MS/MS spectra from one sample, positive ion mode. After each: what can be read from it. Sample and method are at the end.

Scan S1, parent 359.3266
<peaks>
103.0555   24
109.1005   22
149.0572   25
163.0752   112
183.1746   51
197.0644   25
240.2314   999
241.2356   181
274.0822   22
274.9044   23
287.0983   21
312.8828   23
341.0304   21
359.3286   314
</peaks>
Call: Likely formula C20H43N2O3 ([M]+, ion C20H43N2O3+). This scan alone may not settle the call. Estimated probability 0.78. RT 4.4 min.
Annotated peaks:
m/z 183.1746 C12H23O+
m/z 240.2314 C15H30NO+
m/z 359.3286 C20H43N2O3+ (precursor)
Candidates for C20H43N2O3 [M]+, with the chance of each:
CCCCCCCCCCCC(=O)NCCC[N+](C)(C)CC(O)CO, p=0.38
something else, p=0.62

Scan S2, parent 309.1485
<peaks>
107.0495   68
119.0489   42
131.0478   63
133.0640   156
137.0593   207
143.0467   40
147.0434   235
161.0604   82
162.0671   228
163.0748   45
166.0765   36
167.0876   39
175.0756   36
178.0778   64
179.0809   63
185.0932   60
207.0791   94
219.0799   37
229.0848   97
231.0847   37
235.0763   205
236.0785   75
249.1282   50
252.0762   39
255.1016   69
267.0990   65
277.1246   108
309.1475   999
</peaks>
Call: Ion formula probably C20H21O3+. Estimated probability 0.81. RT 4.6 min.
Annotated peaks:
m/z 107.0495 C7H7O+
m/z 119.0489 C8H7O+
m/z 133.0640 C9H9O+
m/z 137.0593 C8H9O2+
m/z 147.0434 C9H7O2+
m/z 161.0604 C10H9O2+
m/z 162.0671 C10H10O2+•
m/z 163.0748 C10H11O2+
m/z 166.0765 C13H10+•
m/z 175.0756 C11H11O2+
m/z 178.0778 C14H10+•
m/z 207.0791 C15H11O+
m/z 219.0799 C16H11O+
m/z 229.0848 C14H13O3+
m/z 235.0763 C16H11O2+
m/z 249.1282 C18H17O+
m/z 255.1016 C16H15O3+
m/z 309.1475 C20H21O3+ (precursor)

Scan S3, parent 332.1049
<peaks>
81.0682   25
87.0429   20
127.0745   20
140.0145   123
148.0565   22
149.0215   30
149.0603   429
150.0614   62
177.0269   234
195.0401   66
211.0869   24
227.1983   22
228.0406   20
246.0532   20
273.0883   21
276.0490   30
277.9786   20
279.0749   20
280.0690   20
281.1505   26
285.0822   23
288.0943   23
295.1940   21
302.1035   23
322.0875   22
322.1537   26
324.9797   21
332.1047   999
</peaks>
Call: Ion formula probably C18H19ClNO3+. This scan alone may not settle the call. RT 4.4 min.

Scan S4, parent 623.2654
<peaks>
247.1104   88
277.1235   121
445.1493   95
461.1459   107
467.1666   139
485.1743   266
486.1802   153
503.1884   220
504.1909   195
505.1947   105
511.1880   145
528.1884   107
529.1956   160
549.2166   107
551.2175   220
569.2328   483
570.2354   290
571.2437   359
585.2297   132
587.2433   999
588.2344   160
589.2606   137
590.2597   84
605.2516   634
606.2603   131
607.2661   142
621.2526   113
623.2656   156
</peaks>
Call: Precursor loses 2 H2O to 587.2433, 3 H2O to 569.2328. Candidate ion formulas, none certain: C39H35N4O4+ 0.19. RT 4.3 min.

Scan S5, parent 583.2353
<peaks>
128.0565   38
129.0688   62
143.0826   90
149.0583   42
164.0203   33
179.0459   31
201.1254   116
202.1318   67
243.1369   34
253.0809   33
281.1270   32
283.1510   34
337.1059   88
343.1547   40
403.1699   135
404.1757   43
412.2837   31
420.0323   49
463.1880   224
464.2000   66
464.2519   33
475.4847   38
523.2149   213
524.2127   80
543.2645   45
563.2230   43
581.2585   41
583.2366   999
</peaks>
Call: Composition C26H40NaO13+; not identified further. This scan alone may not settle the call. RT 4.4 min.

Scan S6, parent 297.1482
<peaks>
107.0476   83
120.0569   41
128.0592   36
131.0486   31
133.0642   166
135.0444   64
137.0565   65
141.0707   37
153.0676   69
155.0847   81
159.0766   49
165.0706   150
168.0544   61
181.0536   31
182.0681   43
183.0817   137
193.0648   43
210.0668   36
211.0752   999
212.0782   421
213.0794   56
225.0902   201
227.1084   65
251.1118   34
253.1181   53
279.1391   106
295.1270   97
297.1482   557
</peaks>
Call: Ion formula probably C19H21O3+. This scan alone may not settle the call. Estimated probability 0.78. RT 4.4 min.
Annotated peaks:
m/z 133.0642 C9H9O+
m/z 135.0444 C8H7O2+
m/z 155.0847 C12H11+
m/z 165.0706 C13H9+
m/z 193.0648 C14H9O+
m/z 211.0752 C14H11O2+
m/z 225.0902 C15H13O2+
m/z 279.1391 C19H19O2+
m/z 297.1482 C19H21O3+ (precursor)

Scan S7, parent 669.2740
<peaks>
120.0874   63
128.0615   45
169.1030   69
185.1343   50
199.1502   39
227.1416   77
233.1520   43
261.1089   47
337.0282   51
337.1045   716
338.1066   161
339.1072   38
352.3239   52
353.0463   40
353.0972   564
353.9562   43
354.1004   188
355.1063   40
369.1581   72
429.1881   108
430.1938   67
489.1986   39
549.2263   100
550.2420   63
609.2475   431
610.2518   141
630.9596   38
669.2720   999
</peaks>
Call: Ion formula probably C30H46NaO15+. This scan alone may not settle the call. Estimated probability 0.81. RT 4.6 min.
Annotated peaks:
m/z 261.1089 C13H18NaO4+
m/z 353.0463 C13H14NaO10+
m/z 429.1881 C22H30NaO7+
m/z 489.1986 C22H33O12+
m/z 609.2475 C28H42NaO13+
m/z 669.2720 C30H46NaO15+ (precursor)

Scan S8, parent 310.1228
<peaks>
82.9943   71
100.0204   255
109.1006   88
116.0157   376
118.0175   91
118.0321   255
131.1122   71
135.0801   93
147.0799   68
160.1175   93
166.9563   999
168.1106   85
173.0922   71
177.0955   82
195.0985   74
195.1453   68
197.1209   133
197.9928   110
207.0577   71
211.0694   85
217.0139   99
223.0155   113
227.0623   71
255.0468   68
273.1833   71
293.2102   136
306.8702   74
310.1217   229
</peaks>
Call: Likely formula C12H24NO4PS ([M+H]+, ion C12H25NO4PS+). This scan alone may not settle the call. Estimated probability 0.75. RT 4.4 min.
Annotated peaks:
m/z 82.9943 C4H3S+
m/z 109.1006 C8H13+
m/z 116.0157 C4H6NOS+
m/z 118.0321 C4H8NOS+
m/z 135.0801 C9H11O+
m/z 147.0799 C10H11O+
m/z 166.9563 C3H4O4PS+
m/z 310.1217 C12H25NO4PS+ (precursor)

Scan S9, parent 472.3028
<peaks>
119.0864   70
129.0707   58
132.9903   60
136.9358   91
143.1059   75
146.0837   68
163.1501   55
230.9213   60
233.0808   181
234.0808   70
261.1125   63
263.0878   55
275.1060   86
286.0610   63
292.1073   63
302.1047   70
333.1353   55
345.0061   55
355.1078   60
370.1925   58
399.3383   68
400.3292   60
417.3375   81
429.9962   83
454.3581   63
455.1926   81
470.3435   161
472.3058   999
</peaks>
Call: Ion formula probably C26H43NNaO5+. This scan alone may not settle the call. RT 4.6 min.

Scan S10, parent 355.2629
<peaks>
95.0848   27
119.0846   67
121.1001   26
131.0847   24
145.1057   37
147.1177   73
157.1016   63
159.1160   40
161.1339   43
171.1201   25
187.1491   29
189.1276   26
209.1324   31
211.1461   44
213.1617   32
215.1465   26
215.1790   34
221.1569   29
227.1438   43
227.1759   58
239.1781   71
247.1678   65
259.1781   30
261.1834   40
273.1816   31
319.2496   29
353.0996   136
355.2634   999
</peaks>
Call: Composition C24H35O2+; not identified further. May be an in-source fragment. RT 4.5 min.

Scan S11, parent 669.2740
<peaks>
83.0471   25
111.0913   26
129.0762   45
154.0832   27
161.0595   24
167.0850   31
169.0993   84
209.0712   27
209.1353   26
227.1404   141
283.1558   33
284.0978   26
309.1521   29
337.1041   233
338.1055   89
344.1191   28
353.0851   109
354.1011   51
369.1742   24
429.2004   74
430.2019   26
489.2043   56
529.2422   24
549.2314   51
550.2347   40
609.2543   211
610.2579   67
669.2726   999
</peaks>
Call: Ion formula probably C30H46NaO15+. This scan alone may not settle the call. Estimated probability 0.81. RT 4.6 min.
Annotated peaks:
m/z 83.0471 C3H8NaO+
m/z 161.0595 C10H9O2+
m/z 167.0850 C13H11+
m/z 227.1404 C14H20NaO+
m/z 344.1191 C26H16O+•
m/z 369.1742 C15H29O10+
m/z 550.2347 C26H39NaO11+•
m/z 669.2726 C30H46NaO15+ (precursor)

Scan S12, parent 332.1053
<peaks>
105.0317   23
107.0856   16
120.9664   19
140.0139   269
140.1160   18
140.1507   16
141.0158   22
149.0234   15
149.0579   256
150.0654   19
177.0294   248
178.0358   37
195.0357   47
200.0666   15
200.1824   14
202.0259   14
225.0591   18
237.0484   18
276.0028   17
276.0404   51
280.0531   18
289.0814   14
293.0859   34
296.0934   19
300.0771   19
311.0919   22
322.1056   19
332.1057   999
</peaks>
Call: Ion formula probably C18H19ClNO3+. This scan alone may not settle the call. RT 4.3 min.

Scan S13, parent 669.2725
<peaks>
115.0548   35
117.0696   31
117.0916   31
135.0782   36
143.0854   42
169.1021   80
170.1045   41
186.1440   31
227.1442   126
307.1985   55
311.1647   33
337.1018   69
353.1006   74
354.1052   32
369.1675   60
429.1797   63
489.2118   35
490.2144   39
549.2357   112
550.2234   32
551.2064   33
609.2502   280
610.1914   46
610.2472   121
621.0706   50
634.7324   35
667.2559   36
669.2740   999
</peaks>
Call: Ion formula probably C30H46NaO15+. This scan alone may not settle the call. RT 4.6 min.

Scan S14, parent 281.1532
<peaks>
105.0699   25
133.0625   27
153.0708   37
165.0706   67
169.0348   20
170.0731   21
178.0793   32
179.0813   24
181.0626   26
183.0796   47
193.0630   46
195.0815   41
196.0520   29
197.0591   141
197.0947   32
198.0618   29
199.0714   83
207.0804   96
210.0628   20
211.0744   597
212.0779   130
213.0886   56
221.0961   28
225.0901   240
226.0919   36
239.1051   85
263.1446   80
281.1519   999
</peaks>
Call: Likely formula C19H20O2 ([M+H]+, ion C19H21O2+). Estimated probability 0.76. RT 4.4 min.
Annotated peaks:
m/z 105.0699 C8H9+
m/z 165.0706 C13H9+
m/z 183.0796 C13H11O+
m/z 197.0591 C13H9O2+
m/z 197.0947 C14H13O+
m/z 207.0804 C15H11O+
m/z 211.0744 C14H11O2+
m/z 221.0961 C16H13O+
m/z 225.0901 C15H13O2+
m/z 239.1051 C16H15O2+
m/z 281.1519 C19H21O2+ (precursor)

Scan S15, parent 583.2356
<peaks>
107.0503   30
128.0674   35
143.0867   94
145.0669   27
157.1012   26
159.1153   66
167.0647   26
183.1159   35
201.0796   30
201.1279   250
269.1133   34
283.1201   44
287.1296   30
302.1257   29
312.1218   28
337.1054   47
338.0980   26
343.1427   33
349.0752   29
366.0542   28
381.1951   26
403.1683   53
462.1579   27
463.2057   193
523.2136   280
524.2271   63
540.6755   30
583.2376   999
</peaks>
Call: Ion formula probably C26H40NaO13+. This scan alone may not settle the call. Estimated probability 0.90. RT 4.3 min.
Annotated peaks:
m/z 157.1012 C12H13+
m/z 183.1159 C14H15+
m/z 201.1279 C14H17O+
m/z 269.1133 C15H18NaO3+
m/z 312.1218 C15H20O7+•
m/z 366.0542 C14H15NaO10+•
m/z 523.2136 C24H36NaO11+
m/z 524.2271 C26H36O11+•
m/z 583.2376 C26H40NaO13+ (precursor)

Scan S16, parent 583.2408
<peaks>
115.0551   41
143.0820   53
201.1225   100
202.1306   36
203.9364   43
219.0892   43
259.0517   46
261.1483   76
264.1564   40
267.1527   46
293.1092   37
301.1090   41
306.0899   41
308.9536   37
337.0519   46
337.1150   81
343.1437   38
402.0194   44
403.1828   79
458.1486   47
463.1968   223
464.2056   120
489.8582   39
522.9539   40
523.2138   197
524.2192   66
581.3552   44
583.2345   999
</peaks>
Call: Ion formula probably C28H39O13+. This scan alone may not settle the call. RT 4.4 min.

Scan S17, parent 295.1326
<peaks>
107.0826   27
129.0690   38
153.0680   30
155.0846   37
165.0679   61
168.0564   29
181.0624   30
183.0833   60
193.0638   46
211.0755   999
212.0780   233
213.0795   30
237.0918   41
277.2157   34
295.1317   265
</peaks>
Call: Ion formula probably C19H19O3+. This scan alone may not settle the call. Estimated probability 0.83. RT 4.5 min.
Annotated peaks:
m/z 193.0638 C14H9O+
m/z 211.0755 C14H11O2+
m/z 237.0918 C16H13O2+
m/z 295.1317 C19H19O3+ (precursor)

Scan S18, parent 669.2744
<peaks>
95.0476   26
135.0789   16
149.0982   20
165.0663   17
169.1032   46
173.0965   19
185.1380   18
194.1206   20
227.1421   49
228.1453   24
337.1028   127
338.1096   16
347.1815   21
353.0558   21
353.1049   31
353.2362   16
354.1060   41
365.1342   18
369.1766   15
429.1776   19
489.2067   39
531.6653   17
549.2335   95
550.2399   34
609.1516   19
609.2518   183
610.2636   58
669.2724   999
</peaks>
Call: Ion formula probably C30H46NaO15+. This scan alone may not settle the call. Estimated probability 0.80. RT 4.6 min.
Annotated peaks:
m/z 95.0476 C4H8NaO+
m/z 173.0965 C12H13O+
m/z 227.1421 C16H19O+
m/z 347.1815 C18H28NaO5+
m/z 353.1049 C11H22NaO11+
m/z 369.1766 C15H29O10+
m/z 489.2067 C24H34NaO9+
m/z 549.2335 C28H37O11+
m/z 609.2518 C28H42NaO13+
m/z 610.2636 C30H42O13+•
m/z 669.2724 C30H46NaO15+ (precursor)

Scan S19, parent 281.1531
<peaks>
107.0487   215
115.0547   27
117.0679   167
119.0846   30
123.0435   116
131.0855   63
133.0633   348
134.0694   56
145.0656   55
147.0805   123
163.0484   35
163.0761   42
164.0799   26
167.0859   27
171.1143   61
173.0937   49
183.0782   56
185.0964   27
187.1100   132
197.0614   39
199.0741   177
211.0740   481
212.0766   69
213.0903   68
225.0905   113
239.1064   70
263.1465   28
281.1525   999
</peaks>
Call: Likely formula C19H20O2 ([M+H]+, ion C19H21O2+). Estimated probability 0.81. RT 4.4 min.
Annotated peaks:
m/z 107.0487 C7H7O+
m/z 115.0547 C9H7+
m/z 119.0846 C9H11+
m/z 123.0435 C7H7O2+
m/z 131.0855 C10H11+
m/z 147.0805 C10H11O+
m/z 163.0761 C10H11O2+
m/z 167.0859 C13H11+
m/z 185.0964 C13H13O+
m/z 199.0741 C13H11O2+
m/z 211.0740 C14H11O2+
m/z 213.0903 C14H13O2+
m/z 225.0905 C15H13O2+
m/z 239.1064 C16H15O2+
m/z 281.1525 C19H21O2+ (precursor)
Candidates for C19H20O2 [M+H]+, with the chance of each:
Oc1ccc2cc1Oc1ccc(cc1)CCCC=CCC2, p=0.46
something else, p=0.54

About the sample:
Species: Homo sapiens
Acquired on: maXis
Preparation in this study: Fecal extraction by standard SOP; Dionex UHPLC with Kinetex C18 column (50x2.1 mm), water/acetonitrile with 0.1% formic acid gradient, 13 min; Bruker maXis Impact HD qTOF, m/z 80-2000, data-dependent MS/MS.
Material: feces
Dataset: Danone fermentation study
Accession: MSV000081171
